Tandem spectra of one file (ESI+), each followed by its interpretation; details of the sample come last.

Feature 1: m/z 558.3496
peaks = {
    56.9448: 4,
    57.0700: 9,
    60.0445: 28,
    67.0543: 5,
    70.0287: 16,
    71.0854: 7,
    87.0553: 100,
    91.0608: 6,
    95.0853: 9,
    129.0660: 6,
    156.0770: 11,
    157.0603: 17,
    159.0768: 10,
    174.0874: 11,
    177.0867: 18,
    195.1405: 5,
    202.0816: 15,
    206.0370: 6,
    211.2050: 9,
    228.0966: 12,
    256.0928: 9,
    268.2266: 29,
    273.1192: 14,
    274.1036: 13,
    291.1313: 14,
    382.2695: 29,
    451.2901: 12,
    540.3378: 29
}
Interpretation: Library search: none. Ranked ion formulas (unconfirmed): C26H48N5O8+ (96% of fragment height). Losses from the precursor: H2O to 540.3378. Fragments with one fitting formula: 174.0874 C6H12N3O3+, 159.0768 C6H11N2O3+, 157.0603 C6H9N2O3+, 129.0660 C5H9N2O2+, 95.0853 C7H11+, 87.0553 C3H7N2O+, 71.0854 C5H11+, 70.0287 C3H4NO+, 67.0543 C5H7+, 60.0445 C2H6NO+, 57.0700 C4H9+. tR 6.9 min.

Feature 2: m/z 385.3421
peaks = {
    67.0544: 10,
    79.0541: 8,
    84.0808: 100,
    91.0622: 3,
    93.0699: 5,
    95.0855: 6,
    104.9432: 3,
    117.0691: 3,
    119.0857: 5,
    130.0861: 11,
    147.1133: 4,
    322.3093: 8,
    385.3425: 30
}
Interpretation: Likely formula C22H44N2O3 ([M+H]+, ion C22H45N2O3+). tR 7.2 min.
Peak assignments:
- m/z 67.0544 C5H7+
- m/z 79.0541 C6H7+
- m/z 84.0808 C5H10N+
- m/z 93.0699 C7H9+
- m/z 95.0855 C7H11+
- m/z 119.0857 C9H11+
- m/z 130.0861 C6H12NO2+
- m/z 322.3093 C21H40NO+ loss of CH5NO2
- m/z 385.3425 precursor
Structure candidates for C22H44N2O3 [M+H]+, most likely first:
- 2-amino-6-(hexadecanoylamino)hexanoic acid, CCCCCCCCCCCCCCCC(=O)NCCCCC(N)C(=O)O 0.18
- Lys-C16:0, CCCCCCCCCCCCCCCC(=O)NC(CCCCN)C(=O)O 0.12
- none of these 0.70

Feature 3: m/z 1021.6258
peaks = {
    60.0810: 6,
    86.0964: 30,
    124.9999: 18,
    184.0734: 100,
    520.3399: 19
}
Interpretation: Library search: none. No formula scored well. Fragments with one fitting formula: 86.0964 C5H12N+, 60.0810 C3H10N+. tR 7.3 min.

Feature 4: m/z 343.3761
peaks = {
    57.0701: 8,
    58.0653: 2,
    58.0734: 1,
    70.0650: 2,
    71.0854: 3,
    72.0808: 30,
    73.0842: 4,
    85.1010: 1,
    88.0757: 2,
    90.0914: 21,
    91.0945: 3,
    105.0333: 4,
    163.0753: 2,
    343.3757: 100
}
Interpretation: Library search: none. No formula scored well. Fragments with one fitting formula: 90.0914 C4H12NO+, 88.0757 C4H10NO+, 72.0808 C4H10N+, 71.0854 C5H11+, 70.0650 C4H8N+, 58.0653 C3H8N+, 57.0701 C4H9+. tR 7.5 min.

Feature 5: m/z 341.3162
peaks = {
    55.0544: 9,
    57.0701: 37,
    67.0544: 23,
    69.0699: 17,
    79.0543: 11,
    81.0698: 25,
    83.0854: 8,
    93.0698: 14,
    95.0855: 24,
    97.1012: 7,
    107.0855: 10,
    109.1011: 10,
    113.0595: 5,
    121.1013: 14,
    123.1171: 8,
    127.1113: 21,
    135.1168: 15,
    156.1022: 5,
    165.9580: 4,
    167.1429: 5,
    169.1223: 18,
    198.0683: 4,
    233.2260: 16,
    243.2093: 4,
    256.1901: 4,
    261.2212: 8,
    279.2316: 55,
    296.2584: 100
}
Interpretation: Best ion formula, uncertain: C20H41N2O2+. tR 7.5 min.
Peak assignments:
- m/z 55.0544 C4H7+
- m/z 57.0701 C4H9+
- m/z 67.0544 C5H7+
- m/z 69.0699 C5H9+
- m/z 79.0543 C6H7+
- m/z 81.0698 C6H9+
- m/z 83.0854 C6H11+
- m/z 93.0698 C7H9+
- m/z 95.0855 C7H11+
- m/z 97.1012 C7H13+
- m/z 107.0855 C8H11+
- m/z 109.1011 C8H13+
- m/z 113.0595 C6H9O2+
- m/z 121.1013 C9H13+
- m/z 123.1171 C9H15+
- m/z 127.1113 C8H15O+
- m/z 135.1168 C10H15+
- m/z 156.1022 C8H14NO2+
- m/z 167.1429 C11H19O+
- m/z 169.1223 C10H17O2+
- m/z 233.2260 C17H29+
- m/z 296.2584 C18H34NO2+ loss of C2H7N

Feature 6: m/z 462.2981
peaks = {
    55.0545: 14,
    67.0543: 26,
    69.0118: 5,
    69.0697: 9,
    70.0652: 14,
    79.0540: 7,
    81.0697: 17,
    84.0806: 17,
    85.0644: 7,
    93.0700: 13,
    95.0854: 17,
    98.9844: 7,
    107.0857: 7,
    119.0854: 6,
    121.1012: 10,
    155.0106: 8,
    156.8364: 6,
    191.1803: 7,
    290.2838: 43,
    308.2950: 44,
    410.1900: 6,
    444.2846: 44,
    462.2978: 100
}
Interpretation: Likely the lipid LPE O-18:3 (C23H44NO6P, [M+H]+). tR 7.5 min.
Peak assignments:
- m/z 55.0545 C4H7+
- m/z 67.0543 C5H7+
- m/z 69.0697 C5H9+
- m/z 70.0652 C4H8N+
- m/z 79.0540 C6H7+
- m/z 81.0697 C6H9+
- m/z 84.0806 C5H10N+
- m/z 85.0644 C5H9O+
- m/z 93.0700 C7H9+
- m/z 95.0854 C7H11+
- m/z 98.9844 H4O4P+
- m/z 107.0857 C8H11+
- m/z 119.0854 C9H11+
- m/z 121.1012 C9H13+
- m/z 155.0106 C3H8O5P+
- m/z 191.1803 C14H23+
- m/z 290.2838 C20H36N+
- m/z 308.2950 C20H38NO+
- m/z 462.2978 precursor

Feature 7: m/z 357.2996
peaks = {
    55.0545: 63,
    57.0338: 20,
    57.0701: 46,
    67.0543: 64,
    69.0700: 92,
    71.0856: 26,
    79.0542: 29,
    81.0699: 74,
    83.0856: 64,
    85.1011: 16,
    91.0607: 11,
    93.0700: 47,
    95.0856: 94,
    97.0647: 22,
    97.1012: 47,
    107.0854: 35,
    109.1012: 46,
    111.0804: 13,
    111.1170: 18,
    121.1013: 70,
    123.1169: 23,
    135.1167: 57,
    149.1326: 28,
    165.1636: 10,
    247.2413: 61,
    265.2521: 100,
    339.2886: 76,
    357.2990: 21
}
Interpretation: A weak lead: MG 18:1, C21H40O4, [M+H]+. tR 7.6 min.
Peak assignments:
- m/z 55.0545 C4H7+
- m/z 57.0338 C3H5O+
- m/z 57.0701 C4H9+
- m/z 67.0543 C5H7+
- m/z 69.0700 C5H9+
- m/z 71.0856 C5H11+
- m/z 79.0542 C6H7+
- m/z 81.0699 C6H9+
- m/z 83.0856 C6H11+
- m/z 85.1011 C6H13+
- m/z 93.0700 C7H9+
- m/z 95.0856 C7H11+
- m/z 97.0647 C6H9O+
- m/z 97.1012 C7H13+
- m/z 107.0854 C8H11+
- m/z 109.1012 C8H13+
- m/z 111.0804 C7H11O+
- m/z 111.1170 C8H15+
- m/z 121.1013 C9H13+
- m/z 123.1169 C9H15+
- m/z 135.1167 C10H15+
- m/z 149.1326 C11H17+
- m/z 165.1636 C12H21+
- m/z 247.2413 C18H31+
- m/z 265.2521 C18H33O+ loss of C3H8O3
- m/z 339.2886 C21H39O3+ loss of H2O
- m/z 357.2990 precursor

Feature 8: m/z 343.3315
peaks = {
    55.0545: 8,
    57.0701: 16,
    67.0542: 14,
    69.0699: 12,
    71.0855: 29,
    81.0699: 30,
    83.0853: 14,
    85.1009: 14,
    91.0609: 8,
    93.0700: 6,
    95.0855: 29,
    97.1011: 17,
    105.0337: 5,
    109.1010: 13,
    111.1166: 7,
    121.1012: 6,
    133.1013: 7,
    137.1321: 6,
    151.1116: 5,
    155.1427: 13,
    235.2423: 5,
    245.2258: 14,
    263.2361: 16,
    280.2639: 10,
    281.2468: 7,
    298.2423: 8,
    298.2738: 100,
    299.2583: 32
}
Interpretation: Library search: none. No formula scored well. Losses from the precursor: C2H7N to 298.2738. Fragments with one fitting formula: 137.1321 C10H17+, 133.1013 C10H13+, 121.1012 C9H13+, 111.1166 C8H15+, 109.1010 C8H13+, 97.1011 C7H13+, 95.0855 C7H11+, 93.0700 C7H9+, 85.1009 C6H13+, 83.0853 C6H11+, 81.0699 C6H9+, 71.0855 C5H11+, 69.0699 C5H9+, 67.0542 C5H7+, 57.0701 C4H9+, 55.0545 C4H7+. tR 7.7 min.

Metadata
Sample origin: Homo sapiens
MS platform: Q Exactive
Treatment: before Trikafta
Clinical group: cystic fibrosis
Title: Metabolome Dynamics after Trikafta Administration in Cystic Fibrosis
Tags: Cystic fibrosis, TRIKAFTA
MassIVE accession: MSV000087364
